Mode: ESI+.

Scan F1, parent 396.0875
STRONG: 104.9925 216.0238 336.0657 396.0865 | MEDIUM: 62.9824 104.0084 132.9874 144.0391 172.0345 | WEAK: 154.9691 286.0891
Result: Precursor loses C2H4O2 to 336.0657, C6H12O6 to 216.0238. tR 24.5 min.

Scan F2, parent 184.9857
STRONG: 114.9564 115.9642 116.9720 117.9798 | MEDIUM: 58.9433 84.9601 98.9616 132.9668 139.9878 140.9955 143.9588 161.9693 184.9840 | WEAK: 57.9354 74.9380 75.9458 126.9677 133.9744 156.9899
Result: Reads as inorganic or metal-containing ion. tR 24.8 min.

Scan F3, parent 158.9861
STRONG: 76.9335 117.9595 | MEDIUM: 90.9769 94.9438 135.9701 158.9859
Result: Reads as inorganic or metal-containing ion. tR 24.8 min.

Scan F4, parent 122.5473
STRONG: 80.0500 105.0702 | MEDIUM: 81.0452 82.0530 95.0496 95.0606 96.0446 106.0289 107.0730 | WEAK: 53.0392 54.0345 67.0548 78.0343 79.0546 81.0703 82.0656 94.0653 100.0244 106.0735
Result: No annotation. tR 24.6 min.

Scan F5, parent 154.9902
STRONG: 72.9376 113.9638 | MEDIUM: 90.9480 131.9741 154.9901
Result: Reads as inorganic or metal-containing ion. tR 24.9 min.

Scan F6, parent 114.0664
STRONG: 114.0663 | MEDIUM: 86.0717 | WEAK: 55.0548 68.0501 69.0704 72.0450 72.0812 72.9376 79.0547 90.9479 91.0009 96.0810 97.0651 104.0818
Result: Tentatively Creatinine, CN1CC(=O)NC1=N or a related isomer (C4H7N3O, [M+H]+). tR 24.8 min.

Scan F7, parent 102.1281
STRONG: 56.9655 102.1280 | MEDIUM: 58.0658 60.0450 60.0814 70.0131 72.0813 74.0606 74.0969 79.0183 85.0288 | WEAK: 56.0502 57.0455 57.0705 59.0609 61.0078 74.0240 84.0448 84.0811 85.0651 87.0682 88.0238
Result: Precursor loses C2H4 to 74.0969, C3H6 to 60.0814, C2H7N to 57.0705. tR 24.6 min.

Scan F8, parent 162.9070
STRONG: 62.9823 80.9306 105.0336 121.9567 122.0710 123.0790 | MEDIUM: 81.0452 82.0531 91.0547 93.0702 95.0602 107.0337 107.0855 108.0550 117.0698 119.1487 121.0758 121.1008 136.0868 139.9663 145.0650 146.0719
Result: No annotation. tR 24.8 min.

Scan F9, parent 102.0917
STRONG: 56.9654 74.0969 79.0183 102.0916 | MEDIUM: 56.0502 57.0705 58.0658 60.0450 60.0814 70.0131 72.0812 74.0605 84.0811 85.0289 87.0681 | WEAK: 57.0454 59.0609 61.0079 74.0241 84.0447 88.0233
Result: Tentative composition C5H12NO+. tR 24.9 min.
Peak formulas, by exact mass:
  56.0502: C3H6N+
  57.0705: C4H9+
  58.0658: C3H8N+
  60.0450: C2H6NO+
  60.0814: C3H10N+
  72.0812: C4H10N+
  74.0605: C3H8NO+
  74.0969: C4H12N+
  84.0811: C5H10N+
  102.0916: precursor

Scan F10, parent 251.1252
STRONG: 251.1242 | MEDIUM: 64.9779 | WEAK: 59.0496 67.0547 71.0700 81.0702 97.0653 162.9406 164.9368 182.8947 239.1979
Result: Low-mass fragments fit 97.0653 C6H9O+, 81.0702 C6H9+, 67.0547 C5H7+, 59.0496 C3H7O+. tR 24.8 min.

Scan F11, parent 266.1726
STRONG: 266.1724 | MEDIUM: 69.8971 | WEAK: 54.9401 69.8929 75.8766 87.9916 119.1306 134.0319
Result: Composition C13H25NNaO3+; not identified further. Another ion of the same compound would help confirm this. tR 24.8 min.

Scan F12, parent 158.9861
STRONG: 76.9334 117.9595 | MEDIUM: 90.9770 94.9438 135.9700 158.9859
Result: Reads as inorganic or metal-containing ion. tR 24.5 min.

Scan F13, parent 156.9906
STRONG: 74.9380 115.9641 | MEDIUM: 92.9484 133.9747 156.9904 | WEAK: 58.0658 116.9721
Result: Reads as inorganic or metal-containing ion. tR 24.5 min.

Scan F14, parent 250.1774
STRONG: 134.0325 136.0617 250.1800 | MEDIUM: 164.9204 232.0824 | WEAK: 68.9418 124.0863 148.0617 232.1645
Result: Low-mass fragments fit 148.0617 C6H6N5+, 136.0617 C5H6N5+. tR 24.4 min.

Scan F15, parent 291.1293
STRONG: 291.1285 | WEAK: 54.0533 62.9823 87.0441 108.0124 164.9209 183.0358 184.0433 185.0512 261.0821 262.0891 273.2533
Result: Likely Ethyltriphenylphosphonium, CC[P+](c1ccccc1)(c1ccccc1)c1ccccc1 (C20H20P, [M]+). Class: Benzene and substituted derivatives. tR 24.8 min.
Peak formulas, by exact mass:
  108.0124: C6H5P+•
  183.0358: C12H8P+
  184.0433: C12H9P+•
  185.0512: C12H10P+
  261.0821: C18H14P+
  291.1285: precursor
Ranked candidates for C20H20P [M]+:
  Ethyltriphenylphosphonium, CC[P+](c1ccccc1)(c1ccccc1)c1ccccc1 85%
  other 15%

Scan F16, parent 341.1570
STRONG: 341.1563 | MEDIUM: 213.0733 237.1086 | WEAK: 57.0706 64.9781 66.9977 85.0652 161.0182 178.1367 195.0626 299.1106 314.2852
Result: C15H26NaO7+; most likely C15H26O7 as [M+Na]+. No structure assigned. tR 24.6 min.

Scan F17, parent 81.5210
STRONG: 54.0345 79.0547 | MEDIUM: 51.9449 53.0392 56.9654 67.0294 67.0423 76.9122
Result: Unassigned. tR 24.5 min.

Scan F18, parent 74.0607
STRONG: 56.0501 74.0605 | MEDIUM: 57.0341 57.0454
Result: Tentative composition C3H8NO+. tR 24.5 min.
Peak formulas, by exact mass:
  56.0501: C3H6N+
  57.0341: C3H5O+
  74.0605: precursor
Ranked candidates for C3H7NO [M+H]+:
  2-aminoprop-2-en-1-ol, C=C(N)CO 15%
  N-Methylacetamide, CNC(C)=O 11%
  Propanamide, CCC(N)=O 9%
  3-aminoprop-2-en-1-ol, NC=CCO 8%
  Aminoacetone, CC(=O)CN 7%
  other 50%

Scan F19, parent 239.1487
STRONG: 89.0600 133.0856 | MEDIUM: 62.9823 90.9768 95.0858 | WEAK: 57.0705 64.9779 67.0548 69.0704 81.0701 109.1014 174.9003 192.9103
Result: [M+H]+ of C10H22O6; probably pentaethylene glycol, OCCOCCOCCOCCOCCO or a near isomer. Class: Organooxygen compounds. tR 24.5 min.
Peak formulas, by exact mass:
  57.0705: C4H9+
  67.0548: C5H7+
  69.0704: C5H9+
  81.0701: C6H9+
  89.0600: C4H9O2+
  95.0858: C7H11+
  109.1014: C8H13+
  133.0856: C6H13O3+
Ranked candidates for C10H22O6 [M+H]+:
  pentaethylene glycol, OCCOCCOCCOCCOCCO 43%
  other 57%

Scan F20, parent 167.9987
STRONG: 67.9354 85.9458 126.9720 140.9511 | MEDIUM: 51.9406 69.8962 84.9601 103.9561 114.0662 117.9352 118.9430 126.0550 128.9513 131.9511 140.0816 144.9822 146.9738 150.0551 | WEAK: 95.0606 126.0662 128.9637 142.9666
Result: Reads as inorganic or metal-containing ion. tR 24.6 min.

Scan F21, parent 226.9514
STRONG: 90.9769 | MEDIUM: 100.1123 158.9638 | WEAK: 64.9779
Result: Reads as salt cluster ion (C3H3O6Na4+). tR 24.5 min.

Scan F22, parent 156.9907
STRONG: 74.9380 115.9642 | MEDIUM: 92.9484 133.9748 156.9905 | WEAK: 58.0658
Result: Reads as inorganic or metal-containing ion. tR 24.8 min.

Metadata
Acquired on: Q Exactive Plus
Study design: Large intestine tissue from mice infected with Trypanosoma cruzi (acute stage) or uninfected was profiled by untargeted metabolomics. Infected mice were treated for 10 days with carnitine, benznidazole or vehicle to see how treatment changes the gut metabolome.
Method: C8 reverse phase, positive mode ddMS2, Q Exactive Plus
Run type: blank
Title: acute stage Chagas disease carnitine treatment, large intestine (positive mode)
